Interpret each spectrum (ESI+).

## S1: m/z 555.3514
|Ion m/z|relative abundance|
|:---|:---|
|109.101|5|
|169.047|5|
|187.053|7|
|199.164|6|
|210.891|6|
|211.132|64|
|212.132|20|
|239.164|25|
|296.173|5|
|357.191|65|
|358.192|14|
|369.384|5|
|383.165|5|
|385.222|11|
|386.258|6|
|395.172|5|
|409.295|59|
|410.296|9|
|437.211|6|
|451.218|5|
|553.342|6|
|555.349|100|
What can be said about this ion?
[M+Na]+ of C28H52O9; a weak lead is CCCCCCCCCC(CC(=O)O)OC(=O)CC(CCCCCCC)OC1OC(C)C(O)C(O)C1O or something close to it. Observed at 345 s.
Possible structures for C28H52O9 [M+Na]+ (probability): 0.40 CCCCCCCCCC(CC(=O)O)OC(=O)CC(CCCCCCC)OC1OC(C)C(O)C(O)C1O; 0.15 CCCCCCCCCC(CC(=O)OC(CCCCCCC)CC(=O)O)OC1OC(C)C(O)C(O)C1O; 0.45 none of these
Assigned peaks: 383.165 C17H28NaO8+; 169.047 C6H10NaO4+; 109.101 C8H13+

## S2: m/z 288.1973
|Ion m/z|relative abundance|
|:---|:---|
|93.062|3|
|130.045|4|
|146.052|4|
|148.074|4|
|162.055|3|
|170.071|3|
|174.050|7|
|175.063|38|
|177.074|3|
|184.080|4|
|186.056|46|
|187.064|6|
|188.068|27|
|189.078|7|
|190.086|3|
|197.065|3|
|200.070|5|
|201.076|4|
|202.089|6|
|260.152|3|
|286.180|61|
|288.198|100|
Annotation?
Likely calcium adduct ion: CaC17H30N+. Observed at 345 s.

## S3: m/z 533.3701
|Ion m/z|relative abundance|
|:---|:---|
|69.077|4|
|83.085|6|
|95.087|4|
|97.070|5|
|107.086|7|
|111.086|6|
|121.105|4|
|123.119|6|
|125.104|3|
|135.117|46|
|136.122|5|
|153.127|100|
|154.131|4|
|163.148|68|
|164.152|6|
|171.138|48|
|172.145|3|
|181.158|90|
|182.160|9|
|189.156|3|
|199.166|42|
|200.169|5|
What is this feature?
[M+H]+ of C28H52O9; a weak lead is CCCCCCCCCC(CC(=O)OC(CCCCCCC)CC(=O)O)OC1OC(C)C(O)C(O)C1O or something close to it. Observed at 349 s.
Possible structures for C28H52O9 [M+H]+ (probability): 0.26 CCCCCCCCCC(CC(=O)OC(CCCCCCC)CC(=O)O)OC1OC(C)C(O)C(O)C1O; 0.18 CCCCCCCCCC(CC(=O)O)OC(=O)CC(CCCCCCC)OC1OC(C)C(O)C(O)C1O; 0.56 none of these
Assigned peaks: 181.158 C12H21O+; 171.138 C10H19O2+; 163.148 C12H19+; 153.127 C10H17O+; 135.117 C10H15+; 107.086 C8H11+; 83.085 C6H11+

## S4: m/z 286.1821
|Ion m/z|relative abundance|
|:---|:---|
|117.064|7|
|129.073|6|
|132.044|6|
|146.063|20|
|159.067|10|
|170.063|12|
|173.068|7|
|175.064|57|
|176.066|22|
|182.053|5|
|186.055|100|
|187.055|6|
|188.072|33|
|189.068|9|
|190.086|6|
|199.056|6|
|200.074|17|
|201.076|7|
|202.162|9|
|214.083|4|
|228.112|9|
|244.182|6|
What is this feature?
Likely calcium adduct ion: CaC15H29NNa+. Observed at 355 s.

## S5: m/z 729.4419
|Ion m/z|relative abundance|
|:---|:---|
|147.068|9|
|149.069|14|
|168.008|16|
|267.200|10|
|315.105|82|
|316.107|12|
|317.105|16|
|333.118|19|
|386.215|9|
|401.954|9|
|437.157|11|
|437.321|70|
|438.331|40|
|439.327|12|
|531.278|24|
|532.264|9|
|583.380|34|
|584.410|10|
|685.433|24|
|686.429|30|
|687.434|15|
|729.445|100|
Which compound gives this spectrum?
Ion C36H66NaO13+, likely [M+Na]+ of C36H66O13; structure open. A better scan would help confirm this. Observed at 355 s.
Possible structures for C36H66O13 [M+Na]+ (probability): 0.16 CCCCCCCCCCCC(CC(=O)OC(CCCCCCC)CC(=O)O)OC1OC(C)C(O)C(O)C1OC1OC(C)C(O)C(O)C1O (in silico); 0.84 none of these
Assigned peaks: 729.445 C36H66NaO13+ precursor; 583.380 C30H56NaO9+; 437.321 C24H46NaO5+

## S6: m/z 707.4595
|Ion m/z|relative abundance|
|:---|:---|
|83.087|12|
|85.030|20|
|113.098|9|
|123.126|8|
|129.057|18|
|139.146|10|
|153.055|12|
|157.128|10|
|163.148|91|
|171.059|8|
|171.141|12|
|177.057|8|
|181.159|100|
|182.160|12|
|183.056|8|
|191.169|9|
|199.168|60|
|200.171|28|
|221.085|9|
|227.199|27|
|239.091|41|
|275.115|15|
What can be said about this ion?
Ion formula probably C36H67O13+. Observed at 356 s.
Assigned peaks: 275.115 C12H19O7+; 239.091 C12H15O5+; 227.199 C14H27O2+; 199.168 C12H23O2+; 181.159 C12H21O+; 163.148 C12H19+; 153.055 C8H9O3+; 139.146 C10H19+; 85.030 C4H5O2+

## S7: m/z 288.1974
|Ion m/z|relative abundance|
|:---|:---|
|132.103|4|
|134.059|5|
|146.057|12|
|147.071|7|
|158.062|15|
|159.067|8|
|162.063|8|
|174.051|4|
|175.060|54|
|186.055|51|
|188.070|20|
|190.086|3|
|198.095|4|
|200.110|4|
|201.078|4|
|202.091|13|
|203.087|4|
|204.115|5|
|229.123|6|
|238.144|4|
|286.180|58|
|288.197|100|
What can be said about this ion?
The ion is C18H26NO2+. Observed at 365 s.

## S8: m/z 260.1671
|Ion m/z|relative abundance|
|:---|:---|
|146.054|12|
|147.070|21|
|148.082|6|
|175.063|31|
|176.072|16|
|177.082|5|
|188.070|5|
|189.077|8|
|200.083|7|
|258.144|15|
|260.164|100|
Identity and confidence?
Ion C16H22NO2+, likely [M+H]+ of C16H21NO2; structure open. Observed at 370 s.
Possible structures for C16H21NO2 [M+H]+ (probability): 0.24 2-heptyl-3-hydroxy-4(1H)-Quinolone, CCCCCCCc1nc2ccccc2c(O)c1O; 0.76 none of these
Assigned peaks: 260.164 C16H22NO2+ precursor; 188.070 C11H10NO2+ (C5H12 lost); 176.072 C10H10NO2+ (C6H12 lost)

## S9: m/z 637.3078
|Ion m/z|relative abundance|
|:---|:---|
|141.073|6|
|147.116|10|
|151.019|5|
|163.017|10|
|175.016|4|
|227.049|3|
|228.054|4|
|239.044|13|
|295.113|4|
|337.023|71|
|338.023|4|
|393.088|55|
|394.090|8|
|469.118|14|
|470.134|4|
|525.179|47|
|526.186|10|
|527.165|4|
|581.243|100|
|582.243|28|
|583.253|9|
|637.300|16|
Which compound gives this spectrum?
Ion formula probably C33H51O8P2+. Observed at 374 s.
Possible structures for C33H50O8P2 [M+H]+ (probability): 0.47 CC(C)(C)c1ccc(OP2(=O)OCC3(CO2)COP(=O)(Oc2ccc(C(C)(C)C)cc2C(C)(C)C)OC3)c(C(C)(C)C)c1; 0.53 none of these
Assigned peaks: 637.300 C33H51O8P2+ precursor; 583.253 C29H45O8P2+ (C4H6 lost); 581.243 C29H43O8P2+ (C4H8 lost); 525.179 C25H35O8P2+; 469.118 C21H27O8P2+; 393.088 C15H23O8P2+; 295.113 C22H15O+; 147.116 C11H15+

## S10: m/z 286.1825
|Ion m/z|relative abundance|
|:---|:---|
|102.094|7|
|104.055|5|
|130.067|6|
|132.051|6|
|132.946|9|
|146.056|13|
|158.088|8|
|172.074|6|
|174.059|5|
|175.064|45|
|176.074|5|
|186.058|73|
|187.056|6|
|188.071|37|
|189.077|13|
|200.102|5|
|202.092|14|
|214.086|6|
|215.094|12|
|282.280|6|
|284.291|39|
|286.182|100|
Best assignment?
Ion formula probably C18H24NO2+. A better scan would help confirm this. Observed at 390 s.

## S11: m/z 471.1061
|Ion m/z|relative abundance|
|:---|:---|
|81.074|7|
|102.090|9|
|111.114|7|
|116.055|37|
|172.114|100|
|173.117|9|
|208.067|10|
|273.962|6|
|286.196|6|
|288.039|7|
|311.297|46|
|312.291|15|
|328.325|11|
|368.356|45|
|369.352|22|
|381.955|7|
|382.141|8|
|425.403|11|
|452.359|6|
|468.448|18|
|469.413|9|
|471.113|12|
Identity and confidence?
Ion formula probably C26H16N4NaO4+. Another ion of the same compound would help confirm this. Some main peaks are unassigned, so the spectrum may be mixed. Observed at 405 s.

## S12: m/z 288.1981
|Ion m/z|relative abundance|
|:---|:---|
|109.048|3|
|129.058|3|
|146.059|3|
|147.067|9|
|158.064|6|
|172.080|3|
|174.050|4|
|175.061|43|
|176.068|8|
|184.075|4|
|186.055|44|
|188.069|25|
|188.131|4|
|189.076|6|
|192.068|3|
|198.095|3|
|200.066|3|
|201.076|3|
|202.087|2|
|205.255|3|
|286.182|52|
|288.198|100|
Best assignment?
The ion is C18H26NO2+. Observed at 411 s.

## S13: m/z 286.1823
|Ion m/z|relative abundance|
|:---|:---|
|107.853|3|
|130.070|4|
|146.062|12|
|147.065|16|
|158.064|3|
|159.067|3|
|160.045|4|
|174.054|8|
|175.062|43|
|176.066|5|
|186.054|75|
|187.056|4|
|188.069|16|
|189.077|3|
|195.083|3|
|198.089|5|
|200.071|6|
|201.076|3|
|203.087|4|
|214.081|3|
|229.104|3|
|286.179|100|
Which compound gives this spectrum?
Likely calcium adduct ion: CaC15H29NNa+. Observed at 415 s.

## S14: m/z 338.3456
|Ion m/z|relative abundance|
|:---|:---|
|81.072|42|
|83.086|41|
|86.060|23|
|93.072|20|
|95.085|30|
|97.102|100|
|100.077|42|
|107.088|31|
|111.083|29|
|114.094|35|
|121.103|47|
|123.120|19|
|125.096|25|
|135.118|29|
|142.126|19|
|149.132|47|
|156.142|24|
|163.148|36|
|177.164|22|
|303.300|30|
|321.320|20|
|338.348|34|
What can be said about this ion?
Ion C22H44NO+, likely [M+H]+ of C22H43NO; structure open. A better scan would help confirm this. Observed at 423 s.
Assigned peaks: 177.164 C13H21+; 163.148 C12H19+; 149.132 C11H17+; 135.118 C10H15+; 125.096 C8H13O+; 100.077 C5H10NO+; 97.102 C7H13+; 95.085 C7H11+; 93.072 C7H9+; 86.060 C4H8NO+; 83.086 C6H11+

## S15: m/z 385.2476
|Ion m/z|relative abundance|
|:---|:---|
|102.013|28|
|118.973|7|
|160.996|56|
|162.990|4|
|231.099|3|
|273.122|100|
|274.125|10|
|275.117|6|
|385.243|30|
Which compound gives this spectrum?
Ion C19H37N4S2+, likely [M+H]+ of C19H36N4S2; structure open. Observed at 428 s.
Possible structures for C19H36N4S2 [M+H]+ (probability): 0.23 4,6-bis(octylsulfanyl)-1,3,5-triazin-2-amine, CCCCCCCCSc1nc(N)nc(SCCCCCCCC)n1; 0.09 6-(dioctylamino)-1H-1,3,5-triazine-2,4-dithione, CCCCCCCCN(CCCCCCCC)c1nc(=S)[nH]c(=S)[nH]1; 0.07 CCCCC(CC)CSc1nc(N)nc(SCC(CC)CCCC)n1 (in silico); 0.03 6-[bis(2-ethylhexyl)amino]-1H-1,3,5-triazine-2,4-dithione, CCCCC(CC)CN(CC(CC)CCCC)c1nc(=S)[nH]c(=S)[nH]1; 0.58 none of these
Assigned peaks: 385.243 C19H37N4S2+ precursor; 273.122 C11H21N4S2+; 118.973 C2H3N2S2+

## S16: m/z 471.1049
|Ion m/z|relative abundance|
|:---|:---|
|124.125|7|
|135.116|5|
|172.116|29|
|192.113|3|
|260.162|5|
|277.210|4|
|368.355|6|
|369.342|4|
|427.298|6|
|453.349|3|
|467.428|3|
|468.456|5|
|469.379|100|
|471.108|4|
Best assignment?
Ion formula probably C26H16N4NaO4+. Another ion of the same compound would help confirm this. Some main peaks are unassigned, so the spectrum may be mixed. Observed at 428 s.

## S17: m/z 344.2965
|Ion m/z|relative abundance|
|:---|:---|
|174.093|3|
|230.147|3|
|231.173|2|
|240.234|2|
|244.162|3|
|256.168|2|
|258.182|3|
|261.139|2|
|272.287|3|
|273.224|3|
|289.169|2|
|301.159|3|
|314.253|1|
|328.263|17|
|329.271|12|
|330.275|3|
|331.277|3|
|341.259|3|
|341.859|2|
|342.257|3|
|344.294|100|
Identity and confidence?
Ion formula probably C23H38NO+. A better scan would help confirm this. Observed at 434 s.
Assigned peaks: 344.294 C23H38NO+ precursor; 328.263 C22H34NO+ (CH4 lost); 273.224 C19H29O+ (C4H9N lost); 240.234 C15H30NO+; 231.173 C16H23O+; 174.093 C11H12NO+

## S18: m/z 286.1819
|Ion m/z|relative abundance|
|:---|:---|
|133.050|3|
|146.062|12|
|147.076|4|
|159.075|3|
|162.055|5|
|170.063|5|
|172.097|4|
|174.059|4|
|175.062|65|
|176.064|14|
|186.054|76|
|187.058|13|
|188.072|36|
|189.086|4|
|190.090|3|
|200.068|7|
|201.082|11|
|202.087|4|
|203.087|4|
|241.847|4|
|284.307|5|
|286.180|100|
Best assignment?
Likely calcium adduct ion: CaC15H29NNa+. Observed at 436 s.

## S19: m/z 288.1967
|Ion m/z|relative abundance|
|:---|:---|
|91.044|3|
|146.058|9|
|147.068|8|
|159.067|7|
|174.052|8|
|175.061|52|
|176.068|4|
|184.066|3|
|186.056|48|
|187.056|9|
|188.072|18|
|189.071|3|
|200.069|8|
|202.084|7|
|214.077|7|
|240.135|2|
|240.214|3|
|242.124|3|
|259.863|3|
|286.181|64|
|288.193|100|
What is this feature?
The ion is C18H26NO2+. Observed at 438 s.

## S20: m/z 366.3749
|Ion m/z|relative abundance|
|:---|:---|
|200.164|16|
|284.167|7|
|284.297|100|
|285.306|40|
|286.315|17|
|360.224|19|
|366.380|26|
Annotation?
Ion C24H48NO+, likely [M+H]+ of C24H47NO; structure open. A better scan would help confirm this. Observed at 440 s.
Possible structures for C24H47NO [M+H]+ (probability): 0.23 N-cyclohexyloctadecanamide, CCCCCCCCCCCCCCCCCC(=O)NC1CCCCC1; 0.77 none of these
Assigned peaks: 284.297 C18H38NO+ (C6H10 lost)

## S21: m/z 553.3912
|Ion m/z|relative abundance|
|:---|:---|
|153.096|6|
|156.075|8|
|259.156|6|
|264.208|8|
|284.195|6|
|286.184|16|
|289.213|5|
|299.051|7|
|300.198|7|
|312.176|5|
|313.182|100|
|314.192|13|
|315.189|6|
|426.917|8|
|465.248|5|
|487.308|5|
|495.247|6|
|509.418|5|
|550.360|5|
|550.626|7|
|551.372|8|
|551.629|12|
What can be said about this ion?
Ion formula probably C30H58NaO5S+. A better scan would help confirm this. Observed at 457 s.
Possible structures for C30H58O5S [M+Na]+ (probability): 0.24 Didodecyl 3,3'-sulphinylbispropionate, CCCCCCCCCCCCOC(=O)CC[S+]([O-])CCC(=O)OCCCCCCCCCCCC; 0.76 none of these
Assigned peaks: 509.418 C29H58NaO5+ (CS lost); 259.156 C13H23O5+

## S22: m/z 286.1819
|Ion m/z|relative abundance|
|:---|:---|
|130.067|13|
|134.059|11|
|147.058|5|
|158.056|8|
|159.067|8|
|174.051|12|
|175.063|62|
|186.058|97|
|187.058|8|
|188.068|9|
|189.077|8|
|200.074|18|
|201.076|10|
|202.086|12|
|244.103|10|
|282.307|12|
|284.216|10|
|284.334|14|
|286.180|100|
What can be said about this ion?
Likely calcium adduct ion: CaC15H29NNa+. Observed at 457 s.

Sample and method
Sample origin: Pseudomonas aeruginosa
Acquired on: microTOF LC
Strain: PA14
Genotype: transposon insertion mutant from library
Extract: ethyl acetate/methanol
Data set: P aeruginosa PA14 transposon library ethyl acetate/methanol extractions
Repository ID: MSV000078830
